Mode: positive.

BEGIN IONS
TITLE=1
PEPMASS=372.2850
100.1121 42 C6H14N+
111.0441 9 C6H7O2+
114.0914 11 C6H12NO+
128.0706 14 C6H10NO2+
182.1540 27 C11H20NO+ (loss of C8H18N2O3)
209.1650 13 C12H21N2O+ (loss of C7H17NO3)
210.1489 100 C12H20NO2+ (loss of C7H18N2O2)
227.1755 16 C12H23N2O2+ (loss of C7H15NO2)
228.1596 22 C12H22NO3+ (loss of C7H16N2O)
245.1861 10 C12H25N2O3+ (loss of C7H13NO)
337.2123 31
354.2387 15
355.2229 16
372.2873 62 C19H38N3O4+ (precursor)
END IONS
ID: Best ion formula, uncertain: C19H38N3O4+. Observed at 4.0 min.

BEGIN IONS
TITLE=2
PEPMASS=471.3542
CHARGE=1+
100.0757 3 C5H10NO+
100.1121 38 C6H14N+
128.0706 5 C6H10NO2+
182.1540 7 C11H20NO+
209.1650 18 C12H21N2O+
210.1490 35 C12H20NO2+
227.1755 8 C12H23N2O2+
228.1599 6 C12H22NO3+
245.1862 4 C12H25N2O3+
337.2123 6
354.2391 4 C18H32N3O4+ (loss of C6H15NO)
439.3282 4 C23H43N4O4+ (loss of CH4O)
453.3503 8
471.3543 100 C24H47N4O5+ (precursor)
END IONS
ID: Tentatively NCCCCCCNC(=O)CCCCC(=O)NCCCCCCNC(=O)CCCCC(=O)O or a related isomer (C24H46N4O5, [M+H]+). Observed at 3.7 min.
Candidates for C24H46N4O5 [M+H]+, with the chance of each: 0.39 NCCCCCCNC(=O)CCCCC(=O)NCCCCCCNC(=O)CCCCC(=O)O | 0.61 none of these

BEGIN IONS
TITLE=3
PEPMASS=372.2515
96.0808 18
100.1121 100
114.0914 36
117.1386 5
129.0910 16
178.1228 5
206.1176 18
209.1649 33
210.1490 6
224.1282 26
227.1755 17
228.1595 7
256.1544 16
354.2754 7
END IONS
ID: By mass alone: 129.0910 C7H13O2+, 114.0914 C6H12NO+, 100.1121 C6H14N+, 96.0808 C6H10N+. Observed at 4.1 min.

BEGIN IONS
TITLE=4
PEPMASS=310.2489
96.0444 56 C5H6NO+
98.0964 4 C6H12N+
100.1120 17 C6H14N+
166.1227 100 C10H16NO+ (loss of C7H16N2O)
183.1492 15 C10H19N2O+ (loss of C7H13NO)
209.1649 9 C12H21N2O+ (loss of C5H11NO)
227.1755 11 C12H23N2O2+ (loss of C5H9N)
293.1859 41
310.2481 11 C17H32N3O2+ (precursor)
END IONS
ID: Best ion formula, uncertain: C17H32N3O2+. Observed at 4.4 min.

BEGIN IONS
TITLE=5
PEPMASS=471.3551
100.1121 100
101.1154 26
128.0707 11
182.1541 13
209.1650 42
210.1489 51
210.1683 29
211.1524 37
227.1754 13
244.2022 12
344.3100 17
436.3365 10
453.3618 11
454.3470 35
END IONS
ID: By mass alone: 128.0707 C6H10NO2+, 100.1121 C6H14N+. Observed at 3.5 min.

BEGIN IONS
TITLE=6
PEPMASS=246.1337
86.0965 61 C5H12N+ (loss of C6H8O5)
100.0393 12 C4H6NO2+ (loss of C7H14O3)
104.1070 17 C5H14NO+ (loss of C6H6O4)
111.0441 21 C6H7O2+ (loss of C5H13NO3)
112.0757 20 C6H10NO+ (loss of C5H10O4)
114.0914 27 C6H12NO+ (loss of C5H8O4)
128.0706 12 C6H10NO2+ (loss of C5H10O3)
168.1383 19 C10H18NO+ (loss of CH2O4)
182.0812 10 C9H12NO3+ (loss of C2H8O2)
186.1489 25
196.1332 51
214.1105 16
214.1437 100
228.1231 12 C11H18NO4+ (loss of H2O)
END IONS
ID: Ion C11H20NO5+, likely [M+H]+ of C11H19NO5; structure open. Observed at 4.2 min.

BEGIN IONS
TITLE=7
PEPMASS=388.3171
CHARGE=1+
98.0964 26 C6H12N+
100.1120 52 C6H14N+
209.1648 31 C12H21N2O+ (loss of C8H21NO3)
227.1754 33 C12H23N2O2+ (loss of C8H19NO2)
324.2646 100 C18H34N3O2+ (loss of C2H8O2)
356.2908 15 C19H38N3O3+ (loss of CH4O)
END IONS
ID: Ion C20H42N3O4+, likely [M+H]+ of C20H41N3O4; structure open. Observed at 4.1 min.

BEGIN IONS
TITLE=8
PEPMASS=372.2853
100.1121 33 C6H14N+
111.0441 9 C6H7O2+
114.0914 42 C6H12NO+
128.0706 16 C6H10NO2+
182.1541 26 C11H20NO+ (loss of C8H18N2O3)
209.1649 10 C12H21N2O+ (loss of C7H17NO3)
210.1489 100 C12H20NO2+ (loss of C7H18N2O2)
227.1755 14 C12H23N2O2+ (loss of C7H15NO2)
228.1596 21 C12H22NO3+ (loss of C7H16N2O)
245.1860 9 C12H25N2O3+ (loss of C7H13NO)
337.2123 29
354.2388 14
355.2228 15
372.2864 35 C19H38N3O4+ (precursor)
END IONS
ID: Best ion formula, uncertain: C19H38N3O4+. Observed at 3.9 min.

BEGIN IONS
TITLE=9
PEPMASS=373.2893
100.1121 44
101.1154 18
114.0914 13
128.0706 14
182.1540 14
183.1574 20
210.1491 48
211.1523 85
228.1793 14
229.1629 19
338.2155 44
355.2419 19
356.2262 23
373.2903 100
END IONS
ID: Best ion formula, uncertain: C19H38N3O4+. The selected precursor is its M+1 isotope peak. Observed at 4.0 min.

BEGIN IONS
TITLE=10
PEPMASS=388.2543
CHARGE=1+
87.0442 5 C4H7O2+
89.0598 100 C4H9O2+
133.0860 69 C6H13O3+
177.1122 19 C8H17O4+
371.2277 25 C16H35O9+ (loss of NH3)
END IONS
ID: Likely Octaethylene glycol, OCCOCCOCCOCCOCCOCCOCCOCCO (C16H34O9, [M+NH4]+). Likely class: Organooxygen compounds. Observed at 3.5 min.
Candidates for C16H34O9 [M+NH4]+, with the chance of each: 0.90 Octaethylene glycol, OCCOCCOCCOCCOCCOCCOCCOCCO | 0.10 none of these

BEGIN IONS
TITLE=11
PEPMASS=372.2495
96.0808 16 C6H10N+
100.0757 24 C5H10NO+
100.1121 24 C6H14N+
114.0914 100 C6H12NO+
129.0910 12 C7H13O2+
146.1176 23 C7H16NO2+
192.1019 13 C11H14NO2+ (loss of C7H20N2O3)
209.1649 15 C12H21N2O+ (loss of C6H13NO4)
210.1489 17 C12H20NO2+ (loss of C6H14N2O3)
227.1754 21 C12H23N2O2+ (loss of C6H11NO3)
242.1392 12 C12H20NO4+ (loss of C6H14N2O)
242.1751 63 C13H24NO3+ (loss of C5H10N2O2)
259.2018 43 C13H27N2O3+ (loss of C5H7NO2)
355.2632 21
END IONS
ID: Ion C18H34N3O5+, likely [M+H]+ of C18H33N3O5; structure open. Observed at 4.2 min.

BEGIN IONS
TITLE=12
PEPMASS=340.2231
96.0807 24 C6H10N+
113.1073 12 C6H13N2+
114.0913 31 C6H12NO+
126.0549 25 C6H8NO2+
196.1332 42 C11H18NO2+ (loss of C6H12N2O2)
209.1649 55 C12H21N2O+ (loss of C5H9NO3)
213.1599 6 C11H21N2O2+ (loss of C6H9NO2)
226.1914 7 C12H24N3O+ (loss of C5H6O3)
227.1754 25 C12H23N2O2+ (loss of C5H7NO2)
228.1596 4 C12H22NO3+ (loss of C5H8N2O)
322.2490 100
323.1962 18 C17H27N2O4+ (loss of NH3)
340.2192 11
END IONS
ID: Best ion formula, uncertain: C17H30N3O4+. Another ion of the same compound would help confirm this. Observed at 3.9 min.

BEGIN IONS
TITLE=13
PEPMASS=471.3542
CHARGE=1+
100.1121 33 C6H14N+
128.0706 3 C6H10NO2+
182.1541 5 C11H20NO+
209.1650 16 C12H21N2O+
210.1490 24 C12H20NO2+
226.1916 3 C12H24N3O+
227.1755 6 C12H23N2O2+
228.1597 6 C12H22NO3+
245.1861 5 C12H25N2O3+
337.2122 3
343.3067 3 C18H39N4O2+ (loss of C6H8O3)
435.3332 3 C24H43N4O3+ (loss of 2 H2O)
453.3437 10 C24H45N4O4+ (loss of H2O)
471.3546 100 C24H47N4O5+ (precursor)
END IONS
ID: Tentatively NCCCCCCNC(=O)CCCCC(=O)NCCCCCCNC(=O)CCCCC(=O)O or a related isomer (C24H46N4O5, [M+H]+). Observed at 3.9 min.
Candidates for C24H46N4O5 [M+H]+, with the chance of each: 0.40 NCCCCCCNC(=O)CCCCC(=O)NCCCCCCNC(=O)CCCCC(=O)O | 0.60 none of these

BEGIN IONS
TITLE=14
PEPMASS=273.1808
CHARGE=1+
96.0807 6 C6H10N+ (loss of C7H15NO4)
111.0441 11 C6H7O2+ (loss of C7H18N2O2)
114.0914 100 C6H12NO+ (loss of C7H13NO3)
115.0753 5 C6H11O2+ (loss of C7H14N2O2)
128.1069 4 C7H14NO+ (loss of C6H11NO3)
131.1179 5 C6H15N2O+ (loss of C7H10O3)
143.0702 4 C7H11O3+ (loss of C6H14N2O)
206.1175 4 C12H16NO2+ (loss of CH9NO2)
224.1282 8 C12H18NO3+ (loss of CH7NO)
241.1546 21 C12H21N2O3+ (loss of CH4O)
273.1809 12 C13H25N2O4+ (precursor)
END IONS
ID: Ion C13H25N2O4+, likely [M+H]+ of C13H24N2O4; structure open. Observed at 3.8 min.
Candidates for C13H24N2O4 [M+H]+, with the chance of each: 0.07 NC(=O)CCCCCNC(=O)CCCCCC(=O)O (in silico) | 0.05 COC(=O)CCCCC(=O)NCCCCCC(N)=O (in silico) | 0.88 none of these

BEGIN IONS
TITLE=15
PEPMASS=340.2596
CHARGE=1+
96.0808 15 C6H10N+
100.1121 6 C6H14N+
113.1073 6 C6H13N2+
114.0914 22 C6H12NO+
196.1333 5 C11H18NO2+ (loss of C7H16N2O)
209.1650 30 C12H21N2O+ (loss of C6H13NO2)
227.1756 15 C12H23N2O2+ (loss of C6H11NO)
228.1597 6 C12H22NO3+ (loss of C6H12N2)
305.1393 7
322.1294 9
322.1738 8
322.2490 51 C18H32N3O2+ (loss of H2O)
323.1530 7
340.2591 100 C18H34N3O3+ (precursor)
END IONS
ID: [M+H]+ of C18H33N3O3; best candidate, uncertain: O=C1CCCCCNC(=O)CCCCCNC(=O)CCCCCN1. Observed at 4.1 min.
Candidates, with the chance of each: 0.66 O=C1CCCCCNC(=O)CCCCCNC(=O)CCCCCN1 as [M+H]+ | 0.03 6-[6-(6-aminohexanoylamino)hexanoylamino]hexanoic acid, NCCCCCC(=O)NCCCCCC(=O)NCCCCCC(=O)O as [M+H-H2O]+ | 0.31 none of these

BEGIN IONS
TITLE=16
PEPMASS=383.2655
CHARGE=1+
100.1121 9 C6H14N+
111.0441 7 C6H7O2+
112.1121 15 C7H14N+
128.0706 14 C6H10NO2+
182.1540 17 C11H20NO+
209.1649 8 C12H21N2O+ (loss of C7H14N2O3)
210.1489 100 C12H20NO2+ (loss of C7H15N3O2)
227.1755 25 C12H23N2O2+ (loss of C7H12N2O2)
228.1598 8 C12H22NO3+ (loss of C7H13N3O)
256.2021 60 C13H26N3O2+ (loss of C6H9NO2)
336.2284 8 C18H30N3O3+ (loss of CH5NO)
337.2123 36 C18H29N2O4+ (loss of CH6N2)
354.2390 66 C18H32N3O4+ (loss of CH3N)
383.2655 12 C19H35N4O4+ (precursor)
END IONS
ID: Ion C19H35N4O4+, likely [M+H]+ of C19H34N4O4; structure open. Observed at 3.6 min.

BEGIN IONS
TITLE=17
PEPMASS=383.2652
100.1121 8 C6H14N+
112.1121 17 C7H14N+
128.0707 16 C6H10NO2+
182.1541 16 C11H20NO+
209.1651 8 C12H21N2O+ (loss of C7H14N2O3)
210.1490 100 C12H20NO2+ (loss of C7H15N3O2)
227.1756 22 C12H23N2O2+ (loss of C7H12N2O2)
228.1598 7 C12H22NO3+ (loss of C7H13N3O)
239.1756 9 C13H23N2O2+ (loss of C6H12N2O2)
256.2021 63 C13H26N3O2+ (loss of C6H9NO2)
336.2286 8 C18H30N3O3+ (loss of CH5NO)
337.2125 33 C18H29N2O4+ (loss of CH6N2)
354.2391 63 C18H32N3O4+ (loss of CH3N)
383.2656 10 C19H35N4O4+ (precursor)
END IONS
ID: Ion C19H35N4O4+, likely [M+H]+ of C19H34N4O4; structure open. Observed at 3.7 min.

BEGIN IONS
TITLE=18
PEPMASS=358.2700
86.0601 11 C4H8NO+
100.1120 14 C6H14N+
114.0550 41 C5H8NO2+
182.1539 11 C11H20NO+ (loss of C7H16N2O3)
196.1331 100 C11H18NO2+ (loss of C7H18N2O2)
210.1490 28 C12H20NO2+ (loss of C6H16N2O2)
213.1597 13 C11H21N2O2+ (loss of C7H15NO2)
214.1437 9 C11H20NO3+ (loss of C7H16N2O)
231.1703 10 C11H23N2O3+ (loss of C7H13NO)
323.1966 53
323.2524 11
340.2232 15
341.2074 16
341.2625 16
END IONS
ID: Ion C18H36N3O4+, likely [M+H]+ of C18H35N3O4; structure open. This scan alone may not settle the call. Observed at 3.7 min.
Candidates for C18H35N3O4 [M+H]+, with the chance of each: 0.47 6-[6-(6-aminohexanoylamino)hexanoylamino]hexanoic acid, NCCCCCC(=O)NCCCCCC(=O)NCCCCCC(=O)O | 0.53 none of these

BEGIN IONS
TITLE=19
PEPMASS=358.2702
86.0601 17 C4H8NO+
100.0757 27 C5H10NO+
100.1120 46 C6H14N+
114.0550 41 C5H8NO2+
114.0913 18 C6H12NO+
182.1539 10 C11H20NO+ (loss of C7H16N2O3)
196.1331 100 C11H18NO2+ (loss of C7H18N2O2)
209.1648 12 C12H21N2O+ (loss of C6H15NO3)
210.1488 27 C12H20NO2+ (loss of C6H16N2O2)
213.1597 13 C11H21N2O2+ (loss of C7H15NO2)
323.1964 50
340.2233 16
341.2069 15
358.2701 59 C18H36N3O4+ (precursor)
END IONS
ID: Ion C18H36N3O4+, likely [M+H]+ of C18H35N3O4; structure open. This scan alone may not settle the call. Observed at 3.6 min.
Candidates for C18H35N3O4 [M+H]+, with the chance of each: 0.44 6-[6-(6-aminohexanoylamino)hexanoylamino]hexanoic acid, NCCCCCC(=O)NCCCCCC(=O)NCCCCCC(=O)O | 0.56 none of these

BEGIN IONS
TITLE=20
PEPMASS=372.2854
100.1120 21 C6H14N+
111.0440 9 C6H7O2+
114.0913 38 C6H12NO+
128.0706 15 C6H10NO2+
182.1539 27 C11H20NO+ (loss of C8H18N2O3)
209.1649 7 C12H21N2O+ (loss of C7H17NO3)
210.1488 100 C12H20NO2+ (loss of C7H18N2O2)
227.1754 12 C12H23N2O2+ (loss of C7H15NO2)
228.1594 21 C12H22NO3+ (loss of C7H16N2O)
245.1859 10 C12H25N2O3+ (loss of C7H13NO)
337.2121 29
354.2387 14
355.2226 16
372.2871 9 C19H38N3O4+ (precursor)
END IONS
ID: Best ion formula, uncertain: C19H38N3O4+. Observed at 3.8 min.

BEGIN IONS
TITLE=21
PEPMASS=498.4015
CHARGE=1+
96.0807 6
114.0914 18
128.1069 6
209.1649 25
210.1488 9 C12H20NO2+
226.1915 8
227.1754 5
228.1595 8 C12H22NO3+
255.1703 4
322.2490 27
340.2597 4
435.3331 49 C23H47O7+ (loss of C2H9NO)
453.3436 100 C23H49O8+ (loss of C2H7N)
END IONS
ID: Best ion formula, uncertain: C25H56NO8+. This spectrum alone may not be enough to confirm it. Observed at 4.4 min.
Candidates for C25H52O8 [M+NH4]+, with the chance of each: 0.35 CCCCCCCCCCCOCCOCCOCCOCCOCCOCCOCCO | 0.65 none of these

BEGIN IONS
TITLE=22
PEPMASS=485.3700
100.1120 43 C6H14N+
114.0913 98 C6H12NO+
128.0706 16 C6H10NO2+
182.1540 22 C11H20NO+
209.1649 18 C12H21N2O+
210.1489 100 C12H20NO2+
224.1283 9 C12H18NO3+
227.1754 10 C12H23N2O2+
228.1595 18 C12H22NO3+
241.1547 22 C12H21N2O3+
337.2122 21
355.2227 10 C18H31N2O5+ (loss of C7H18N2)
467.3208 19
485.3699 35 C25H49N4O5+ (precursor)
END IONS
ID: Ion C25H49N4O5+, likely [M+H]+ of C25H48N4O5; structure open. This scan alone may not settle the call. Observed at 4.3 min.

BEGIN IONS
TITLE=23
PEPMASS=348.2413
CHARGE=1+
83.0857 2 C6H11+
100.1121 48 C6H14N+
117.1387 3 C6H17N2+
122.0732 4 C5H13ClN+
204.1151 22 C10H19ClNO+ (loss of C7H16N2O)
209.1650 16
227.1756 8 C12H23N2O2+ (loss of C5H12ClN)
232.1101 35 C11H19ClNO2+ (loss of C6H16N2)
330.2318 3 C17H33ClN3O+ (loss of H2O)
348.2424 100 C17H35ClN3O2+ (precursor)
END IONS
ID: Best ion formula, uncertain: C17H35ClN3O2+. Observed at 4.5 min.
Candidates for C17H34ClN3O2 [M+H]+, with the chance of each: 0.17 NCCCCCCNC(=O)CCCCC(=O)NCCCCCCl (in silico) | 0.83 none of these

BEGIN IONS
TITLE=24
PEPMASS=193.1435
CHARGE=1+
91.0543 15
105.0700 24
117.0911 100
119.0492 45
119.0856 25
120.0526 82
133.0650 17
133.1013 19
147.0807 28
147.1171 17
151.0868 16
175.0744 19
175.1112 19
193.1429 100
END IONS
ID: Ion C9H21O4+, likely [M+H]+ of C9H20O4; structure open. Observed at 3.6 min.

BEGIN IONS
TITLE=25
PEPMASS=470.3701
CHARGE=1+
96.0807 7 C6H10N+
114.0913 21 C6H12NO+
209.1647 25 C12H21N2O+
226.1913 8 C12H24N3O+
227.1752 4 C12H23N2O2+
228.1594 7 C12H22NO3+
322.2489 28 C18H32N3O2+ (loss of C6H16N2O2)
340.2596 5 C18H34N3O3+ (loss of C6H14N2O)
435.3329 50 C24H43N4O3+ (loss of H2O + NH3)
453.3433 100 C24H45N4O4+ (loss of NH3)
END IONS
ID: [M+NH4]+ of C24H44N4O4; best candidate, uncertain: O=C1CCCCCNC(=O)CCCCCNC(=O)CCCCCNC(=O)CCCCCN1. Observed at 4.4 min.
Candidates for C24H44N4O4 [M+NH4]+, with the chance of each: 0.63 O=C1CCCCCNC(=O)CCCCCNC(=O)CCCCCNC(=O)CCCCCN1 | 0.37 none of these

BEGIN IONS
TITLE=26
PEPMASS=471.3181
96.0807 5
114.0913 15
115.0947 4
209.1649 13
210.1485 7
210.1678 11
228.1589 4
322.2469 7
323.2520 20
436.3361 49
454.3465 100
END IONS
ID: The ion is C23H43N4O6+. This scan alone may not settle the call. Some main peaks are unassigned, so the spectrum may be mixed. Observed at 4.4 min.

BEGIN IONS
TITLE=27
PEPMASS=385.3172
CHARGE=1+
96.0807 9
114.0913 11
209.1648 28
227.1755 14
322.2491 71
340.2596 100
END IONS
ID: Losses from the precursor: C2H7N to 340.2596. Tentative formulas, best first: C20H41N4O3+ 0.82. If right, neutral C20H40N4O3, [M+H]+. Assuming C20H41N4O3+: peaks explained: 340.2596 C18H34N3O3+, 322.2491 C18H32N3O2+, 227.1755 C12H23N2O2+, 209.1648 C12H21N2O+, 114.0913 C6H12NO+, 96.0807 C6H10N+. Observed at 3.8 min.

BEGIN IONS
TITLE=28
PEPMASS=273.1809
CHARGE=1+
96.0808 6 C6H10N+ (loss of C7H15NO4)
111.0441 11 C6H7O2+ (loss of C7H18N2O2)
114.0914 100 C6H12NO+ (loss of C7H13NO3)
115.0753 5 C6H11O2+ (loss of C7H14N2O2)
131.1179 6 C6H15N2O+ (loss of C7H10O3)
143.0703 4 C7H11O3+ (loss of C6H14N2O)
206.1176 5 C12H16NO2+ (loss of CH9NO2)
224.1282 8 C12H18NO3+ (loss of CH7NO)
241.1547 24 C12H21N2O3+ (loss of CH4O)
273.1810 11 C13H25N2O4+ (precursor)
END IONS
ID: Ion C13H25N2O4+, likely [M+H]+ of C13H24N2O4; structure open. Likely class: Fatty Acyls. Observed at 3.9 min.
Candidates for C13H24N2O4 [M+H]+, with the chance of each: 0.07 NC(=O)CCCCCNC(=O)CCCCCC(=O)O (in silico) | 0.05 COC(=O)CCCCC(=O)NCCCCCC(N)=O (in silico) | 0.88 none of these

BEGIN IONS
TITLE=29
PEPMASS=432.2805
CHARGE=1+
87.0442 5 C4H7O2+
89.0598 100 C4H9O2+
133.0860 71 C6H13O3+
177.1122 19 C8H17O4+
415.2540 19 C18H39O10+ (loss of NH3)
END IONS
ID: Likely Nonaethylene glycol, OCCOCCOCCOCCOCCOCCOCCOCCOCCO (C18H38O10, [M+NH4]+). Likely class: Organooxygen compounds. Observed at 3.9 min.
Candidates for C18H38O10 [M+NH4]+, with the chance of each: 0.88 Nonaethylene glycol, OCCOCCOCCOCCOCCOCCOCCOCCOCCO | 0.12 none of these

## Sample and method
Source given for the study: environmental samples
Acquired on: Q Exactive
Study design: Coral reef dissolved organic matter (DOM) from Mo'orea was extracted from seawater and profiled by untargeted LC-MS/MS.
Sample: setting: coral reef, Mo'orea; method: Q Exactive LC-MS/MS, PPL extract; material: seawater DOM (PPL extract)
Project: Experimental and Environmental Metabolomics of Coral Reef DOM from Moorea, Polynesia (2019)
